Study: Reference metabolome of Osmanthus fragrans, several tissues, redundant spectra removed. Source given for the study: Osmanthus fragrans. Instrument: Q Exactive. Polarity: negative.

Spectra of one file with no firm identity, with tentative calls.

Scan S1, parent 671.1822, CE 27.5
60.993 16.80 <CHO3->
88.988 100.00 <C2HO4->
89.991 1.00
136.053 2.40
165.092 2.60
291.086 1.10
463.307 1.10
509.311 3.00
-> Best ion formula, uncertain: C29H35O18-. Estimated probability 0.56.

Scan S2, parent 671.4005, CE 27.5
150.068 21.80 <C9H10O2-•>
163.076 14.20 <C10H11O2->
179.107 6.70 <C11H15O2->
329.232 3.70
462.334 4.20
463.343 6.50 <C28H47O5->
490.330 5.40 <C29H46O6-•>
508.339 9.10
509.347 21.90
671.400 100.00 <C35H59O12- precursor>
-> Ion C35H59O12-, likely [M-H]- of C35H60O12; structure open. Estimated probability 0.88.

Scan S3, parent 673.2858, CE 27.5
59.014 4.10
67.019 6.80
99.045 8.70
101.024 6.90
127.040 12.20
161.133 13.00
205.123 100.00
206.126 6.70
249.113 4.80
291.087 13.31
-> Low-mass fragments fit 127.040 C6H7O3-, 101.024 C4H5O3-, 99.045 C5H7O2-, 67.019 C4H3O-.

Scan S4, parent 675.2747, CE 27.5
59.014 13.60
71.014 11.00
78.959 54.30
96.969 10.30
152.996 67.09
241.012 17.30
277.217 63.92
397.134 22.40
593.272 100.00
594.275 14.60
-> Low-mass fragments fit 71.014 C3H3O2-, 59.014 C2H3O2-.

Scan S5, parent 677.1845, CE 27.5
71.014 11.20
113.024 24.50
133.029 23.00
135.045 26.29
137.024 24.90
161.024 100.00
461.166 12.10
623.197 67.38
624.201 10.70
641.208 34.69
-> Losses from the precursor: HCl to 641.208. Low-mass fragments fit 137.024 C7H5O3-, 113.024 C5H5O3-, 71.014 C3H3O2-.

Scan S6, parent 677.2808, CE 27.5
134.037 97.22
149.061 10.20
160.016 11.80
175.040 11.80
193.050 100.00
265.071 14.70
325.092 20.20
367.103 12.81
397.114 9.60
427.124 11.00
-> Not annotated.

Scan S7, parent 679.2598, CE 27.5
59.014 4.80 <C2H3O2->
71.014 3.80
89.024 3.20
133.029 18.40 <C8H5O2->
134.037 8.20
135.045 100.00 <C8H7O2->
136.048 3.90
161.024 47.00 <C9H5O3->
179.035 55.71 <C9H7O4->
679.259 80.42 <C33H43O15- precursor>
-> Best ion formula, uncertain: C33H43O15-. Estimated probability 0.51.

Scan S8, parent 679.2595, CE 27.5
59.014 4.50 <C2H3O2->
71.014 4.00 <C3H3O2->
119.050 3.40
133.029 18.01 <C8H5O2->
134.037 8.60
135.045 100.00 <C8H7O2->
136.048 3.40
161.024 46.29 <C9H5O3->
179.035 56.59 <C9H7O4->
679.259 79.69 <C33H43O15- precursor>
-> Best ion formula, uncertain: C33H43O15-. Estimated probability 0.51.

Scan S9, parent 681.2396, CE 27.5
71.014 3.60
121.029 2.80
136.016 50.29 <C7H4O3-•>
151.040 85.01 <C8H7O3->
152.043 3.70
161.045 3.50
342.110 4.30
357.134 100.00
358.138 11.00
519.188 2.70
-> Ion C32H41O16-, likely [M-H]- of C32H42O16; structure open. Estimated probability 0.99.
Structure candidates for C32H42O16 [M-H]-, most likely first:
  Pinoresinol diglucoside, COc1cc(C2OCC3C(c4ccc(OC5OC(CO)C(O)C(O)C5O)c(OC)c4)OCC23)ccc1OC1OC(CO)C(O)C(O)C1O (20%)
  COc1cc(C2OCC3C(c4ccc(OC5OC(CO)C(O)C(O)C5OC5OC(CO)C(O)C(O)C5O)c(OC)c4)OCC23)ccc1O (11%)
  none of these (69%)

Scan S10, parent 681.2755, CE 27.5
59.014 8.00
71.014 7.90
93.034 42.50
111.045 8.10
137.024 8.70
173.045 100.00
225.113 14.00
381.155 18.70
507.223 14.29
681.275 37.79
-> Low-mass fragments fit 137.024 C7H5O3-, 111.045 C6H7O2-, 93.034 C6H5O-, 71.014 C3H3O2-, 59.014 C2H3O2-.

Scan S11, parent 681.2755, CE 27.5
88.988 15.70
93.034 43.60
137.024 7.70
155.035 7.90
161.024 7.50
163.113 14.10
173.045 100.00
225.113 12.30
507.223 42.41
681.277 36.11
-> Low-mass fragments fit 93.034 C6H5O-.

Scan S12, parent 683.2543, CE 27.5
59.014 43.09 <C2H3O2->
71.014 57.81 <C3H3O2->
85.029 37.21 <C4H5O2->
89.024 35.01 <C3H5O3->
99.009 23.80 <C4H3O3->
101.024 41.70 <C4H5O3->
113.024 41.89 <C5H5O3->
143.035 16.80 <C6H7O4->
161.045 45.29 <C6H9O5->
323.098 100.00
-> Ion C32H43O16-, likely [M-H]- of C32H44O16; structure open. Estimated probability 0.94.
Structure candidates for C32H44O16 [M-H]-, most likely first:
  COc1cc(CC2COC(c3ccc(O)c(OC)c3)C2COC2OC(CO)C(O)C(O)C2OC2OC(CO)C(O)C(O)C2O)ccc1O (13%)
  COc1cc(CC2COC(c3ccc(O)c(OC)c3)C2COC2OC(COC3OC(CO)C(O)C(O)C3O)C(O)C(O)C2O)ccc1O (in silico) (9%)
  none of these (78%)

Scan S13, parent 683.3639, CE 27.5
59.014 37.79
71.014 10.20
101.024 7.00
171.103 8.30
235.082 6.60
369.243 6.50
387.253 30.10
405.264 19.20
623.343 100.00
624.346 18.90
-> Losses from the precursor: C2H4O2 to 623.343. Low-mass fragments fit 101.024 C4H5O3-, 71.014 C3H3O2-, 59.014 C2H3O2-.

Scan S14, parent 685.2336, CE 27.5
68.998 42.60 <C3HO2->
101.024 78.91 <C4H5O3->
111.009 33.11 <C5H3O3->
113.024 28.59 <C5H5O3->
127.040 33.01 <C6H7O3->
139.004 16.20
223.061 16.30 <C11H11O5->
259.097 36.89
291.087 100.00
361.129 66.70
-> The ion is C31H41O17-. Estimated probability 0.99.

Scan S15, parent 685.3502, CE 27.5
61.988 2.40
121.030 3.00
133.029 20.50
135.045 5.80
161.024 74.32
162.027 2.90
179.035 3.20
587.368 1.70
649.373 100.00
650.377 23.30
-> Ion C39H54ClO8-, likely [M+Cl]- of C39H54O8; structure open.
